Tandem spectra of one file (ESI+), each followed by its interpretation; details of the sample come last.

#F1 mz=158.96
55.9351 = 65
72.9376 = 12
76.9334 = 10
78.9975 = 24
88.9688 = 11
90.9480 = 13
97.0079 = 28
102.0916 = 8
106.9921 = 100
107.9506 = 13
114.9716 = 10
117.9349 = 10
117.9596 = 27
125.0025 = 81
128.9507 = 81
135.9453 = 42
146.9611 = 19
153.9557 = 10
Reads as inorganic or metal-containing ion. (p = 0.80). RT 4.1 min.

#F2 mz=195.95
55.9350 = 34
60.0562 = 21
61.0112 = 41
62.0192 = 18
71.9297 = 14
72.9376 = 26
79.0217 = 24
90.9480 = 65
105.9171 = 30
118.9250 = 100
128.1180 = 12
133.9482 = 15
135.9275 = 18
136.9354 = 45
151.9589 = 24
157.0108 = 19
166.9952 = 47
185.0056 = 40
Reads as inorganic or metal-containing ion. (p = 0.80). RT 4.1 min.

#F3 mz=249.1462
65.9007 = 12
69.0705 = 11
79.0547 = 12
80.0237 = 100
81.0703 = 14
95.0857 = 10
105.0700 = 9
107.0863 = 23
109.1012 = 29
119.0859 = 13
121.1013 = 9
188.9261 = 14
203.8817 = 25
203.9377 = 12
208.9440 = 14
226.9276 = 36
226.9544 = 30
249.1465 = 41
Small ions: 109.1012 C8H13+, 95.0857 C7H11+, 81.0703 C6H9+, 79.0547 C6H7+, 69.0705 C5H9+. No formula scored well. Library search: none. RT 4.1 min.

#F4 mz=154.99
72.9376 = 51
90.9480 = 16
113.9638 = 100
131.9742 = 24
Reads as inorganic or metal-containing ion. (p = 0.80). RT 4.1 min.

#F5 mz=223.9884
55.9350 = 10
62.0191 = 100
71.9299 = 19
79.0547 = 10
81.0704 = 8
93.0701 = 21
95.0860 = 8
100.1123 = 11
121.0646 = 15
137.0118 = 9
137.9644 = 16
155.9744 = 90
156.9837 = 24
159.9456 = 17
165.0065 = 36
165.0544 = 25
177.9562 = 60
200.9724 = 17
Likely iron adduct ion: FeC7H8N2O3+. (p = 0.94). RT 4.1 min.

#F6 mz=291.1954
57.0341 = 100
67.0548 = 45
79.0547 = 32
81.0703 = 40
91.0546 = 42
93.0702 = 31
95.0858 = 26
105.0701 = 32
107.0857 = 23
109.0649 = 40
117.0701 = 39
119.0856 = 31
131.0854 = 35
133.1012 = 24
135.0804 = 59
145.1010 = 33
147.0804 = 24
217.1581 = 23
Small ions: 147.0804 C10H11O+, 145.1010 C11H13+, 135.0804 C9H11O+, 131.0854 C10H11+, 119.0856 C9H11+, 117.0701 C9H9+, 109.0649 C7H9O+, 107.0857 C8H11+, 105.0701 C8H9+, 95.0858 C7H11+, 93.0702 C7H9+, 91.0546 C7H7+, 81.0703 C6H9+, 79.0547 C6H7+, 67.0548 C5H7+. No formula scored well. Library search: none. RT 4.1 min.

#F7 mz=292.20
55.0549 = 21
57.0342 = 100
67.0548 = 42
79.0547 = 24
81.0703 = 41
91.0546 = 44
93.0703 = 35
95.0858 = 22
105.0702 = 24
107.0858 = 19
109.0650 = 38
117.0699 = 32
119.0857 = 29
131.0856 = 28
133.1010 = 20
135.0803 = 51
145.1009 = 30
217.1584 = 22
Small ions: 135.0803 C9H11O+, 131.0856 C10H11+, 117.0699 C9H9+, 109.0650 C7H9O+, 107.0858 C8H11+, 95.0858 C7H11+, 93.0703 C7H9+, 91.0546 C7H7+, 81.0703 C6H9+, 79.0547 C6H7+. No formula scored well. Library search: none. RT 4.1 min.

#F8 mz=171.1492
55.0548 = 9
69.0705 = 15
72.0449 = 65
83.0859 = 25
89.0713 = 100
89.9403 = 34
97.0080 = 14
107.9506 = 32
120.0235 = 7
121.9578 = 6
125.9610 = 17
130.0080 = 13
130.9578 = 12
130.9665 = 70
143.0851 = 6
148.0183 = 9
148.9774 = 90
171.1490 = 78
Small ions: 89.0713 C3H9N2O+, 83.0859 C6H11+, 72.0449 C3H6NO+. No formula scored well. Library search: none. RT 4.1 min.

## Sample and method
Species: Euphorbiaceae
Instrument: Q-Exactive Plus
Study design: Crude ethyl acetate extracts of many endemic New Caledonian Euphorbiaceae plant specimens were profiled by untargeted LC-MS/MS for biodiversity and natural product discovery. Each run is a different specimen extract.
Preparation in this study: Crude EtOAc extracts of plant material; LC-MS/MS on Q-Exactive Plus, data-dependent MS2, positive ionisation.
Sample: setting: New Caledonia; extract: ethyl acetate; method: Q-Exactive Plus, ddMS2, positive mode; material: plant crude extract
Project: New Caledonian Euphorbiaceae part2
